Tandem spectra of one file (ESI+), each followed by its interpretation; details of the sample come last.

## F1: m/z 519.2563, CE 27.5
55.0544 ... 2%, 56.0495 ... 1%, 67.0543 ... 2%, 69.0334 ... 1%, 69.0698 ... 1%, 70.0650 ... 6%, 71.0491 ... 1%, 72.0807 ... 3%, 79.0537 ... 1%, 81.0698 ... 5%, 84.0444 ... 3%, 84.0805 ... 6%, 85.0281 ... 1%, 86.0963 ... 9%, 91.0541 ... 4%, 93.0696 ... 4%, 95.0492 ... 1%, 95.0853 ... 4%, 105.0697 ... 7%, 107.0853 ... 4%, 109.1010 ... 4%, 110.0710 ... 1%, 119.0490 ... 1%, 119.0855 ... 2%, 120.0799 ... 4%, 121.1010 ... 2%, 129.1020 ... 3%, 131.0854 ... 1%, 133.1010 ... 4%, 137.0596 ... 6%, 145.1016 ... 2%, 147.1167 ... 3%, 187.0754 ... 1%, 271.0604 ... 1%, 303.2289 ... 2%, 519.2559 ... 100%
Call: Candidate ion formulas, none certain: C24H35N6O7+ (score 0.21, explains 96%). Small ions: 147.1167 C11H15+, 137.0596 C8H9O2+, 133.1010 C10H13+, 131.0854 C10H11+, 129.1020 C6H13N2O+, 121.1010 C9H13+, 120.0799 C8H10N+, 119.0855 C9H11+, 110.0710 C5H8N3+, 109.1010 C8H13+, 107.0853 C8H11+, 105.0697 C8H9+, 95.0853 C7H11+, 95.0492 C6H7O+, 93.0696 C7H9+, 91.0541 C7H7+, 86.0963 C5H12N+, 85.0281 C4H5O2+, 84.0805 C5H10N+, 84.0444 C4H6NO+, 81.0698 C6H9+, 79.0537 C6H7+, 72.0807 C4H10N+, 71.0491 C4H7O+, 70.0650 C4H8N+, 69.0698 C5H9+, 69.0334 C4H5O+, 67.0543 C5H7+, 56.0495 C3H6N+, 55.0544 C4H7+. Often a marker: 120.0799 (phenylalanine immonium), 91.0541 (benzyl or tropylium), 86.0963 (leucine or isoleucine immonium); isomers are possible.

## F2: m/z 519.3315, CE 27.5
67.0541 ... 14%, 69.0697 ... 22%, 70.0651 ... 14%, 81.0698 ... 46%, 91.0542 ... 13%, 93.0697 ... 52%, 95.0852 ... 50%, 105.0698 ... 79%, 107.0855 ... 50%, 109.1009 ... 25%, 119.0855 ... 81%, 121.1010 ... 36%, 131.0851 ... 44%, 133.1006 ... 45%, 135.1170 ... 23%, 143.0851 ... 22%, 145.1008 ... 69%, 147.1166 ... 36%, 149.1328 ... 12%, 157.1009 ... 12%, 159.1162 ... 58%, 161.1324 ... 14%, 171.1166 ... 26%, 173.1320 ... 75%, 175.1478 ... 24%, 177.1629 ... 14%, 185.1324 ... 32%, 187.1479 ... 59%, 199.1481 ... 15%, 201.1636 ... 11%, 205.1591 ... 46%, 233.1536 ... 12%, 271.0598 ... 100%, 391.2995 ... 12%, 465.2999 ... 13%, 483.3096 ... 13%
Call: Losses from the precursor: 2 H2O to 483.3096, 3 H2O to 465.2999. Small ions: 173.1320 C13H17+, 171.1166 C13H15+, 161.1324 C12H17+, 159.1162 C12H15+, 157.1009 C12H13+, 149.1328 C11H17+, 147.1166 C11H15+, 145.1008 C11H13+, 143.0851 C11H11+, 135.1170 C10H15+, 133.1006 C10H13+, 131.0851 C10H11+, 121.1010 C9H13+, 119.0855 C9H11+, 109.1009 C8H13+, 107.0855 C8H11+, 105.0698 C8H9+, 95.0852 C7H11+, 93.0697 C7H9+, 91.0542 C7H7+, 81.0698 C6H9+, 70.0651 C4H8N+, 69.0697 C5H9+, 67.0541 C5H7+.

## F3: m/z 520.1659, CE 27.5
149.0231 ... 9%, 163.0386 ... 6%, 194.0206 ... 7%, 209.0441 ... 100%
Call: [M+NH4]+ of C21H26O14; a weak lead is COc1cc2ccc(=O)oc2c(O)c1OC1OC(COC2OCC(O)(CO)C2O)C(O)C(O)C1O or something close to it. Class: Coumarins and derivatives.
Chance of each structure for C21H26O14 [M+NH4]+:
COc1cc2ccc(=O)oc2c(O)c1OC1OC(COC2OCC(O)(CO)C2O)C(O)C(O)C1O: 67%
other: 33%
Peak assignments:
209.0441: C10H9O5+
163.0386: C9H7O3+
149.0231: C8H5O3+

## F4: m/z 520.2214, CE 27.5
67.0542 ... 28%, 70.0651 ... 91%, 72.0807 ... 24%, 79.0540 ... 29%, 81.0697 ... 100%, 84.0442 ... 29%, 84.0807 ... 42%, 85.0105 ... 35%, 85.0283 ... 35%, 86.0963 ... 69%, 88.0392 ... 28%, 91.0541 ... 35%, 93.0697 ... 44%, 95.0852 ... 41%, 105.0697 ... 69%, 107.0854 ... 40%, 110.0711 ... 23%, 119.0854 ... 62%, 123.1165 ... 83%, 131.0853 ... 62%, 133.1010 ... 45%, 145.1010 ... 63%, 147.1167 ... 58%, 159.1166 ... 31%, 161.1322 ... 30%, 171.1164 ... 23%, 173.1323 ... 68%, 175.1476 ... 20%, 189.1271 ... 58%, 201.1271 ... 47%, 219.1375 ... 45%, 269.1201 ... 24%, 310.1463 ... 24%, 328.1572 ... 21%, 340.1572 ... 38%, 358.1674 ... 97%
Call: Candidate ion formulas, none certain: C23H38NO10S+ (score 0.25, explains 100%). Losses from the precursor: C6H10O5 to 358.1674, C6H12O6 to 340.1572. Small ions: 173.1323 C13H17+, 171.1164 C13H15+, 161.1322 C12H17+, 159.1166 C12H15+, 147.1167 C11H15+, 145.1010 C11H13+, 133.1010 C10H13+, 131.0853 C10H11+, 123.1165 C9H15+, 119.0854 C9H11+, 110.0711 C5H8N3+, 107.0854 C8H11+, 105.0697 C8H9+, 95.0852 C7H11+, 93.0697 C7H9+, 91.0541 C7H7+, 88.0392 C3H6NO2+, 86.0963 C5H12N+, 85.0283 C4H5O2+, 84.0807 C5H10N+, 84.0442 C4H6NO+, 81.0697 C6H9+, 79.0540 C6H7+, 72.0807 C4H10N+, 70.0651 C4H8N+, 67.0542 C5H7+. Often a marker: 110.0711 (histidine immonium), 91.0541 (benzyl or tropylium), 86.0963 (leucine or isoleucine immonium); isomers are possible.

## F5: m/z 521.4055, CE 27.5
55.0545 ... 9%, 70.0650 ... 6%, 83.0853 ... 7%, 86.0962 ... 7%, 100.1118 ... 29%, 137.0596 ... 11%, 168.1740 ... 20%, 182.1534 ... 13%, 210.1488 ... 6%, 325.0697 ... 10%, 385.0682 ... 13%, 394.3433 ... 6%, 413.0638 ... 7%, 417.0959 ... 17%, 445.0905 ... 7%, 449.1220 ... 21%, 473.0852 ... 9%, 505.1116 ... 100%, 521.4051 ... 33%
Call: Small ions: 168.1740 C11H22N+, 100.1118 C6H14N+, 86.0962 C5H12N+, 83.0853 C6H11+, 70.0650 C4H8N+, 55.0545 C4H7+.

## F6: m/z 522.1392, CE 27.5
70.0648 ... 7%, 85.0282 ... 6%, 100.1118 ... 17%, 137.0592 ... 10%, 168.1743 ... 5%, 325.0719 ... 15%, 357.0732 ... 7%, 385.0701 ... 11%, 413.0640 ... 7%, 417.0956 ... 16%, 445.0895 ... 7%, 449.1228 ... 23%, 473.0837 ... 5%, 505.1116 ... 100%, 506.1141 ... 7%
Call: Best ion formula, uncertain: C27H24NO10+.
Peak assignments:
505.1116: C27H21O10+ loss of NH3
449.1228: C25H21O8+ loss of C2H3NO2
445.0895: C25H17O8+ loss of C2H7NO2
417.0956: C24H17O7+
413.0640: C24H13O7+
385.0701: C23H13O6+
325.0719: C21H11NO3+•
137.0592: C8H9O2+
85.0282: C4H5O2+
70.0648: C4H8N+

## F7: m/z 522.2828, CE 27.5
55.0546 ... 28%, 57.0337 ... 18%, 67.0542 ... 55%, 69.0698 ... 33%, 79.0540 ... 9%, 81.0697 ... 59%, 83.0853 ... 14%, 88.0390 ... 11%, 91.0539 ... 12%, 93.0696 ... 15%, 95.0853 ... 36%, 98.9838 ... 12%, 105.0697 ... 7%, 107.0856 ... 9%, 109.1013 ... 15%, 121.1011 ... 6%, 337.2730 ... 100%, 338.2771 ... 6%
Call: Probably LPS 18:2, C24H44NO9P, as [M+H]+.
Peak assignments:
337.2730: C21H37O3+
121.1011: C9H13+
109.1013: C8H13+
107.0856: C8H11+
105.0697: C8H9+
98.9838: H4O4P+
95.0853: C7H11+
93.0696: C7H9+
91.0539: C7H7+
88.0390: C3H6NO2+
83.0853: C6H11+
81.0697: C6H9+
79.0540: C6H7+
69.0698: C5H9+
67.0542: C5H7+
57.0337: C3H5O+
55.0546: C4H7+

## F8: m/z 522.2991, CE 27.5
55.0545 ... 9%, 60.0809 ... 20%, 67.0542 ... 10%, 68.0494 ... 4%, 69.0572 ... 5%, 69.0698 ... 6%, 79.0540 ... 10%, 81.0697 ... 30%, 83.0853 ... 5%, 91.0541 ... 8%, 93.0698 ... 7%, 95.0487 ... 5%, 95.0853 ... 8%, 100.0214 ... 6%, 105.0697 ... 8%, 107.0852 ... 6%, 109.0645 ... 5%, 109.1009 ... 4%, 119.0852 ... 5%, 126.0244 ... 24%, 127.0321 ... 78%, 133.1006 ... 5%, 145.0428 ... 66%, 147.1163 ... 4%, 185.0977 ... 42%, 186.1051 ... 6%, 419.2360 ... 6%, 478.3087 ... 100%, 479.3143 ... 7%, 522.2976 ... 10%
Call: Candidate ion formulas, none certain: C27H44N3O5S+ (score 0.40, explains 97%). Losses from the precursor: CO2 to 478.3087. Small ions: 119.0852 C9H11+, 109.0645 C7H9O+, 107.0852 C8H11+, 105.0697 C8H9+, 95.0853 C7H11+, 93.0698 C7H9+, 91.0541 C7H7+, 81.0697 C6H9+, 79.0540 C6H7+, 69.0698 C5H9+, 67.0542 C5H7+, 60.0809 C3H10N+, 55.0545 C4H7+.

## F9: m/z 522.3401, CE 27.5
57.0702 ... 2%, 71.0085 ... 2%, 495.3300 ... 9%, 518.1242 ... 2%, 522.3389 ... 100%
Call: Best ion formula, uncertain: C27H49NNaO7+.
Peak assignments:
522.3389: C27H49NNaO7+ precursor
495.3300: C26H48NaO7+ loss of HCN
57.0702: C4H9+

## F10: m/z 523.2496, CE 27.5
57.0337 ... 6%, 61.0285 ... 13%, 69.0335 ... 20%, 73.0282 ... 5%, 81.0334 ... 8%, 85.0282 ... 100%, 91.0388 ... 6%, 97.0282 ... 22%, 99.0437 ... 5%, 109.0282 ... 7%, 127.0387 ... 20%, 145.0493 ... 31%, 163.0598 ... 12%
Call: Small ions: 163.0598 C6H11O5+, 145.0493 C6H9O4+, 127.0387 C6H7O3+, 109.0282 C6H5O2+, 97.0282 C5H5O2+, 91.0388 C3H7O3+, 85.0282 C4H5O2+, 81.0334 C5H5O+, 69.0335 C4H5O+, 61.0285 C2H5O2+, 57.0337 C3H5O+.

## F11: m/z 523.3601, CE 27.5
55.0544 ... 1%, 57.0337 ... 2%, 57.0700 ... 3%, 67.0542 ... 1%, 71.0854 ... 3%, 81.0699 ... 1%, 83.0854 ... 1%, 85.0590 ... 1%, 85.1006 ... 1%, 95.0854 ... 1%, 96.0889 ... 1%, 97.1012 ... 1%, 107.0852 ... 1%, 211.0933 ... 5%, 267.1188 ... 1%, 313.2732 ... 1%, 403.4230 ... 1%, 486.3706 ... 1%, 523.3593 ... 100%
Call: Best ion formula, uncertain: C28H52NaO7+.
Peak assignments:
523.3593: C28H52NaO7+ precursor
313.2732: C19H37O3+
267.1188: C12H20NaO5+
211.0933: C9H16NaO4+
107.0852: C8H11+
97.1012: C7H13+
95.0854: C7H11+
85.1006: C6H13+
83.0854: C6H11+
81.0699: C6H9+
71.0854: C5H11+
67.0542: C5H7+
57.0700: C4H9+
57.0337: C3H5O+
55.0544: C4H7+

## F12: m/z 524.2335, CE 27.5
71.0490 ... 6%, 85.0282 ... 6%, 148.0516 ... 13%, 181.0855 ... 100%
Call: Best ion formula, uncertain: C22H38NO13+. The call may need more than this one scan.
Peak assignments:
181.0855: C10H13O3+
148.0516: C9H8O2+•
85.0282: C4H5O2+
71.0490: C4H7O+

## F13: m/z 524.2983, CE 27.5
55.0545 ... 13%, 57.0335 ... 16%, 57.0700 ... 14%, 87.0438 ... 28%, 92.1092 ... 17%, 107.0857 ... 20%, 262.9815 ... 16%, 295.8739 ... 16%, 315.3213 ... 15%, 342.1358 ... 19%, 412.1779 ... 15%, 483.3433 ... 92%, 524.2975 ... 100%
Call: Small ions: 107.0857 C8H11+, 87.0438 C4H7O2+, 57.0700 C4H9+, 57.0335 C3H5O+, 55.0545 C4H7+.

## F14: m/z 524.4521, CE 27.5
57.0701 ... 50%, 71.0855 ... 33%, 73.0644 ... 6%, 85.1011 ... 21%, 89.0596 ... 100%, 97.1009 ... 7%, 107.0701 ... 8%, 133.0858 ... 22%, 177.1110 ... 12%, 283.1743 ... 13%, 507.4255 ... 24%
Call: [M+NH4]+ of C28H58O7; a weak lead is CCCCCCCCCCCCCCCCOCCOCCOCCOCCOCCOCCO or something close to it. Class: Organooxygen compounds.
Chance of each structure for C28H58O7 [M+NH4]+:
CCCCCCCCCCCCCCCCOCCOCCOCCOCCOCCOCCO: 65%
other: 35%
Peak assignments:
507.4255: C28H59O7+ loss of NH3
283.1743: C12H27O7+
107.0701: C4H11O3+
97.1009: C7H13+
85.1011: C6H13+
73.0644: C4H9O+
71.0855: C5H11+
57.0701: C4H9+

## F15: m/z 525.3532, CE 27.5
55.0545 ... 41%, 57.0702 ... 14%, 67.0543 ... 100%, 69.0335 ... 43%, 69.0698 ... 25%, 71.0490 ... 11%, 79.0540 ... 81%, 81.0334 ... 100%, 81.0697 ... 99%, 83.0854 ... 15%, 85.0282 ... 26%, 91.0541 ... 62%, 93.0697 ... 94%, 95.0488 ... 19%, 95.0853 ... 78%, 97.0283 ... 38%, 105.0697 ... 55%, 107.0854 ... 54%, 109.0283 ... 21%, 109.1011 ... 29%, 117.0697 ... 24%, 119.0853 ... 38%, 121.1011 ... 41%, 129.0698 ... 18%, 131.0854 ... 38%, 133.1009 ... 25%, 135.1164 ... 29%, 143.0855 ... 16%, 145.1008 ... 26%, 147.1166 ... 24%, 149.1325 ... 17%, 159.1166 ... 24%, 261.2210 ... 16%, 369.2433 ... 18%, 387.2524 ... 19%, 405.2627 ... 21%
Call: Small ions: 159.1166 C12H15+, 149.1325 C11H17+, 147.1166 C11H15+, 145.1008 C11H13+, 143.0855 C11H11+, 135.1164 C10H15+, 133.1009 C10H13+, 131.0854 C10H11+, 129.0698 C10H9+, 121.1011 C9H13+, 119.0853 C9H11+, 117.0697 C9H9+, 109.1011 C8H13+, 109.0283 C6H5O2+, 107.0854 C8H11+, 105.0697 C8H9+, 97.0283 C5H5O2+, 95.0853 C7H11+, 95.0488 C6H7O+, 93.0697 C7H9+, 91.0541 C7H7+, 85.0282 C4H5O2+, 83.0854 C6H11+, 81.0697 C6H9+, 81.0334 C5H5O+, 79.0540 C6H7+, 71.0490 C4H7O+, 69.0698 C5H9+, 69.0335 C4H5O+, 67.0543 C5H7+, 57.0702 C4H9+, 55.0545 C4H7+. Often a marker: 91.0541 (benzyl or tropylium); isomers are possible.

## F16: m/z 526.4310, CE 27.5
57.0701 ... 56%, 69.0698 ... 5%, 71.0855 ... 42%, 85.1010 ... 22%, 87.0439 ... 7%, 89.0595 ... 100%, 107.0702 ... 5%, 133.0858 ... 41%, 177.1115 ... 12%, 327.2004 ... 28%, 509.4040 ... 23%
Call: [M+NH4]+ of C27H56O8; a weak lead is CCCCCCCCCCCCCOCCOCCOCCOCCOCCOCCOCCO or something close to it. Class: Organooxygen compounds.
Chance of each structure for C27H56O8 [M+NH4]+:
CCCCCCCCCCCCCOCCOCCOCCOCCOCCOCCOCCO: 69%
CC(C)CCCCCCCCCCOCCOCCOCCOCCOCCOCCOCCO: 4%
other: 27%
Peak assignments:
509.4040: C27H57O8+ loss of NH3
327.2004: C14H31O8+
107.0702: C4H11O3+
87.0439: C4H7O2+
85.1010: C6H13+
71.0855: C5H11+
69.0698: C5H9+
57.0701: C4H9+

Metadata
Species named by the depositors: Manihot esculenta
Acquired on: Q Exactive
Dataset: Reference metabolome of Manihot esculenta, several tissues, redundant spectra removed
